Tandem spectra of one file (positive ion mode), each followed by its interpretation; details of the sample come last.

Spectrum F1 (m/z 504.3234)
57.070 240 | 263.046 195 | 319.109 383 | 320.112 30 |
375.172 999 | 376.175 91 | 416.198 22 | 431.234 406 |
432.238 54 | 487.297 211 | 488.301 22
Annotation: Neutral losses: NH3 to 487.297. Fragment formulas: 431.234 C25H36O4P+, 375.172 C21H28O4P+. [M+NH4]+ of C29H43O4P; best candidate, uncertain: CC(C)(C)c1cc2c(c(C(C)(C)C)c1)OP(=O)(O)Oc1c(cc(C(C)(C)C)cc1C(C)(C)C)C2. tR 7.7 min.
Possible structures for C29H43O4P [M+NH4]+ (probability): 62% CC(C)(C)c1cc2c(c(C(C)(C)C)c1)OP(=O)(O)Oc1c(cc(C(C)(C)C)cc1C(C)(C)C)C2 | 38% other

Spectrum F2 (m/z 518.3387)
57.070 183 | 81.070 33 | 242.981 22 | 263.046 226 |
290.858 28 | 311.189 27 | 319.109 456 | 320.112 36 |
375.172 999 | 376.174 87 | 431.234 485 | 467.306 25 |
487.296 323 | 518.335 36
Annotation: Neutral losses: CH5N to 487.296. Small ions: 57.070 C4H9+. Formula candidates: C30H49NO4P+ (score 0.38, explains 74%). tR 7.7 min.

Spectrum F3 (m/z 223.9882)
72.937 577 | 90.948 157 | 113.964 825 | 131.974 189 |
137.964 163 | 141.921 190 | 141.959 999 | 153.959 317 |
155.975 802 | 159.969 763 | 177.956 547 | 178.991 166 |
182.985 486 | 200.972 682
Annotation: Reads as inorganic or metal-containing ion. tR 7.7 min.

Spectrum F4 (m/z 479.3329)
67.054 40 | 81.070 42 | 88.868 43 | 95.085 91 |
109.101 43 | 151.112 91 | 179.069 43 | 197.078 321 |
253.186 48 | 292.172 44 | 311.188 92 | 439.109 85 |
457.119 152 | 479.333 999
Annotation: Best ion formula, uncertain: C26H48NaO6+. A better scan would help confirm this. tR 7.7 min.

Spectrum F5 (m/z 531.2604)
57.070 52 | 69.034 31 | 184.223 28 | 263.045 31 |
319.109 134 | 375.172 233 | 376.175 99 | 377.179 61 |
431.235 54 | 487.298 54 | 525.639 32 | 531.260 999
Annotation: Small ions: 69.034 C4H5O+, 57.070 C4H9+. tR 7.7 min.

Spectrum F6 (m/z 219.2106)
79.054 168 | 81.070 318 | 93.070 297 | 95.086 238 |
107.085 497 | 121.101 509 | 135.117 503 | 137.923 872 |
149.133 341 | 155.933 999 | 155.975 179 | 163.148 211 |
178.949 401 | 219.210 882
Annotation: Neutral losses: C4H8 to 163.148. Fragment formulas: 135.117 C10H15+, 121.101 C9H13+. The ion is C16H27+. tR 7.7 min.

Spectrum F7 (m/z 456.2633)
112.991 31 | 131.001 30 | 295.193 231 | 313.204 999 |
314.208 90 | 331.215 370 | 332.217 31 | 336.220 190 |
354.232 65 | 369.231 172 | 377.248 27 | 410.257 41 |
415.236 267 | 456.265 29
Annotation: Unknown. tR 7.8 min.

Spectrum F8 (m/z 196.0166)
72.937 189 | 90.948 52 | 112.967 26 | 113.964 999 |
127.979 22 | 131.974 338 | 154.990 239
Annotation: Reads as inorganic or metal-containing ion. tR 7.8 min.

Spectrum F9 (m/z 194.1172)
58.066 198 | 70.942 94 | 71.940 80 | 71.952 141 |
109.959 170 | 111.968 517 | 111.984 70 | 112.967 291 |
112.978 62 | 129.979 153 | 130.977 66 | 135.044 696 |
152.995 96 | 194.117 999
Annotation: Neutral losses: C3H9N to 135.044. Assigned ions: 135.044 C8H7O2+, 58.066 C3H8N+. [M]+ of C11H16NO2; best candidate, uncertain: (4-carboxyphenyl)methyl-trimethylazanium, C[N+](C)(C)Cc1ccc(C(=O)O)cc1. tR 7.8 min.

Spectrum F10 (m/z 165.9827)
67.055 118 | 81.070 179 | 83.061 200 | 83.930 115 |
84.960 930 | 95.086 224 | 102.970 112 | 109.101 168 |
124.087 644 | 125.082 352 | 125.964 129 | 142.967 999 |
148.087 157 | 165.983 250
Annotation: Reads as inorganic or metal-containing ion. A better scan would help confirm this. tR 7.8 min.

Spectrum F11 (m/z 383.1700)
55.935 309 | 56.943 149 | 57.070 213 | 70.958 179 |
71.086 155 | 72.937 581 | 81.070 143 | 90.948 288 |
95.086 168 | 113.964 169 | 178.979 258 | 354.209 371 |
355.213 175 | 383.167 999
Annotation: Likely iron adduct ion: FeC13H33N3O6+. A better scan would help confirm this. tR 7.8 min.

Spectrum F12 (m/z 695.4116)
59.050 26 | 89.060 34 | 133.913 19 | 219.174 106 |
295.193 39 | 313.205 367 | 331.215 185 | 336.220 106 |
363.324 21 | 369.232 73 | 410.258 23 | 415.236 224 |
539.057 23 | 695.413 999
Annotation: Best ion formula, uncertain: C39H60NaO9+. This ion alone may not settle the call. tR 7.8 min.

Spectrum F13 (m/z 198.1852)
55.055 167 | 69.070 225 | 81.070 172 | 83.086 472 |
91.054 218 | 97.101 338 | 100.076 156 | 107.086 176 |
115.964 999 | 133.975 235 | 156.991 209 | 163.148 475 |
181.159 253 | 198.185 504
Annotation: Neutral losses: NH3 to 181.159, H2O + NH3 to 163.148. Fragments: 181.159 C12H21O+, 163.148 C12H19+, 97.101 C7H13+, 91.054 C7H7+, 83.086 C6H11+, 69.070 C5H9+. The ion is C12H24NO+. tR 7.8 min.

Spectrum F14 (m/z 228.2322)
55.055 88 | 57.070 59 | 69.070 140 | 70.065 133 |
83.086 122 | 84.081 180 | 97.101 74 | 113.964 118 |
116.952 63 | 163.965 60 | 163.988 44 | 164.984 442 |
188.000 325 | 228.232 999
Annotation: Fragment formulas: 97.101 C7H13+, 84.081 C5H10N+, 83.086 C6H11+, 70.065 C4H8N+, 69.070 C5H9+, 55.055 C4H7+. Ion C14H30NO+, likely [M+H]+ of C14H29NO; structure open. tR 7.8 min.

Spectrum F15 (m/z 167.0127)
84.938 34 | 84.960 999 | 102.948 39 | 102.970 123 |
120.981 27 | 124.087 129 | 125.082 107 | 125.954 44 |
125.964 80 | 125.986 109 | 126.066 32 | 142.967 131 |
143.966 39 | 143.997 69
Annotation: Reads as inorganic or metal-containing ion. tR 7.8 min.

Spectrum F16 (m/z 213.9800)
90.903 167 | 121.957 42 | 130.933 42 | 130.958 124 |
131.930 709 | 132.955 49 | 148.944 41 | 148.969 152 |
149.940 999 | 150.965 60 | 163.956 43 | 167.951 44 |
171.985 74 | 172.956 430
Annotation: Reads as inorganic or metal-containing ion. tR 7.8 min.

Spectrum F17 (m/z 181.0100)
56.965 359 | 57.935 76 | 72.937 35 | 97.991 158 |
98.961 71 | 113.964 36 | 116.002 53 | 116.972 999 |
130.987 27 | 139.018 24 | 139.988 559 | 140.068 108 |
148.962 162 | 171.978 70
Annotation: Reads as inorganic or metal-containing ion. tR 7.9 min.

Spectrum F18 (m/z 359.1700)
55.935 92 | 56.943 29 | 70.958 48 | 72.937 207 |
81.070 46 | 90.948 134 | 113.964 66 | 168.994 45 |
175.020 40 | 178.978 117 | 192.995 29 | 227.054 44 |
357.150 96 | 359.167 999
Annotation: Likely iron adduct ion: FeC17H35O2S+. tR 7.9 min.

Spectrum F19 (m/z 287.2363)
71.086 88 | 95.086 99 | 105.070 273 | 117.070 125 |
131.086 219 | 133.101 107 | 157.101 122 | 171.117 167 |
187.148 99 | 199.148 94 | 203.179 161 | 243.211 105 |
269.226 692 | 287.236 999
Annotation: Neutral losses: H2O to 269.226. Assigned ions: 269.226 C20H29+, 131.086 C10H11+, 105.070 C8H9+. Ion C20H31O+, likely [M+H-H2O]+ of C20H32O2; structure open. tR 7.9 min.

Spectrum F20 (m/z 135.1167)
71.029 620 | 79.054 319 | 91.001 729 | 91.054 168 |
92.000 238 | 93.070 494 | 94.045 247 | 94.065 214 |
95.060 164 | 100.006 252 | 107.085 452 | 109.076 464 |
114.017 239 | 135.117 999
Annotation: Neutral losses: C2H4 to 107.085, C3H6 to 93.070, C4H8 to 79.054. Fragments: 107.085 C8H11+, 93.070 C7H9+, 91.054 C7H7+, 79.054 C6H7+. The ion is C10H15+. tR 7.9 min.

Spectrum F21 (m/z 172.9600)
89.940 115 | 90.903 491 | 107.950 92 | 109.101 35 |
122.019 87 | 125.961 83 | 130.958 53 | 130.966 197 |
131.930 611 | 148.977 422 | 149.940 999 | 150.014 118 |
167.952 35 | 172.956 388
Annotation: Reads as inorganic or metal-containing ion. tR 7.9 min.

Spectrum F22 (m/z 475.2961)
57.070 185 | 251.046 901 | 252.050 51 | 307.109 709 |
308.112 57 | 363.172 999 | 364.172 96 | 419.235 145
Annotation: Neutral losses: C4H8 to 419.235. Main product ions: 363.172 C20H28O4P+, 307.109 C16H20O4P+, 251.046 C12H12O4P+, 57.070 C4H9+. Ion C28H44O4P+, likely [M+H]+ of C28H43O4P; structure open. tR 7.9 min.
Possible structures for C28H43O4P [M+H]+ (probability): 30% bis(2,4-ditert-butylphenyl) hydrogen phosphate, CC(C)(C)c1ccc(OP(=O)(O)Oc2ccc(C(C)(C)C)cc2C(C)(C)C)c(C(C)(C)C)c1 | 7% bis(2,6-ditert-butylphenyl) hydrogen phosphate, CC(C)(C)c1cccc(C(C)(C)C)c1OP(=O)(O)Oc1c(C(C)(C)C)cccc1C(C)(C)C | 4% CC(C)(C)CC(C)(C)c1ccc(OP(=O)(O)Oc2ccc(C(C)(C)CC(C)(C)C)cc2)cc1 | 3% bis(3,5-ditert-butylphenyl) hydrogen phosphate, CC(C)(C)c1cc(OP(=O)(O)Oc2cc(C(C)(C)C)cc(C(C)(C)C)c2)cc(C(C)(C)C)c1 | 56% other

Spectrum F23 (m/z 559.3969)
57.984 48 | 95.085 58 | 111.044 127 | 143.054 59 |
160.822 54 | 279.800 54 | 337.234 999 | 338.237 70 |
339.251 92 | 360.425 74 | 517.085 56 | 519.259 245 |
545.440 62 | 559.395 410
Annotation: Small ions: 111.044 C6H7O2+, 95.085 C7H11+. tR 7.9 min.

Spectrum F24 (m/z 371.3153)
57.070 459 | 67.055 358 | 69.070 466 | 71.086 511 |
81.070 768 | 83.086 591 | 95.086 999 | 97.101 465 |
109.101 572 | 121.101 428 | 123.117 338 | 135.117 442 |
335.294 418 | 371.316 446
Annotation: Neutral losses: 2 H2O to 335.294. Fragment formulas: 95.086 C7H11+, 81.070 C6H9+. [M+H]+ of C22H42O4; probably Docosanedioate, O=C(O)CCCCCCCCCCCCCCCCCCCCC(=O)O or a near isomer. Likely class: Fatty Acyls. tR 7.9 min.
Possible structures for C22H42O4 [M+H]+ (probability): 70% Docosanedioate, O=C(O)CCCCCCCCCCCCCCCCCCCCC(=O)O | 30% other

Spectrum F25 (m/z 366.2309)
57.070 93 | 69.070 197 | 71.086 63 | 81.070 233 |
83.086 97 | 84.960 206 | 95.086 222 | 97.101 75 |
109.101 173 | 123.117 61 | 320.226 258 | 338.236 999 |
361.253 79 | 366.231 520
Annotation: Neutral losses: CO to 338.236, CH2O2 to 320.226. Formula candidates: C17H36NO5S+ (score 0.57, explains 82%). If right, neutral C17H35NO5S, [M+H]+. Under C17H36NO5S+: fragment formulas: 338.236 C16H36NO4S+, 320.226 C16H34NO3S+, 95.086 C7H11+, 81.070 C6H9+. tR 7.9 min.

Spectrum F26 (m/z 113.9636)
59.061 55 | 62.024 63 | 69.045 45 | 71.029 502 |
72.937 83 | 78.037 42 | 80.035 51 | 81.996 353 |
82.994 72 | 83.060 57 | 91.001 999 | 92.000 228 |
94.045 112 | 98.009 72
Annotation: Unassigned. tR 7.9 min.

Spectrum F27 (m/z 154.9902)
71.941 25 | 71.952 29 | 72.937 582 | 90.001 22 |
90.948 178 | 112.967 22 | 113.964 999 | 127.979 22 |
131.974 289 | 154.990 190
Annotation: Reads as inorganic or metal-containing ion. tR 7.9 min.

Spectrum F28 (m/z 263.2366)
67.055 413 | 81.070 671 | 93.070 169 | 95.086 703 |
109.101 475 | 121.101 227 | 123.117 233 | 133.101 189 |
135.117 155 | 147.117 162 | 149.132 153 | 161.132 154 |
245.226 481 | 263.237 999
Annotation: Neutral losses: H2O to 245.226. Assigned ions: 95.086 C7H11+, 81.070 C6H9+. The ion is C18H31O+. Likely class: Fatty Acyls. tR 7.9 min.

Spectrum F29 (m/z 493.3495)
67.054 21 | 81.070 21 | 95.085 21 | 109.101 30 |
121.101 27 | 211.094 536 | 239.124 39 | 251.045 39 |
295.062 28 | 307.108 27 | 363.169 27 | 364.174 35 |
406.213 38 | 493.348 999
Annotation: Assigned ions: 239.124 C11H20NaO4+, 211.094 C9H16NaO4+, 121.101 C9H13+, 109.101 C8H13+. Best ion formula, uncertain: C27H50NaO6+. tR 7.9 min.

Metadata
Organism: Mus musculus
Instrument: Q Exactive
Study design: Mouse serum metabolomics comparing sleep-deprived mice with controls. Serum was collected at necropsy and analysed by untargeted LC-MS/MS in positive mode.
Material: serum
Health: healthy
Treatment: control (no sleep deprivation)
Method: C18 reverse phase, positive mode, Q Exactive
Strain: C57BL/6N
Extract: methanol-water (4:1)
Title: ONR Primary - plasma
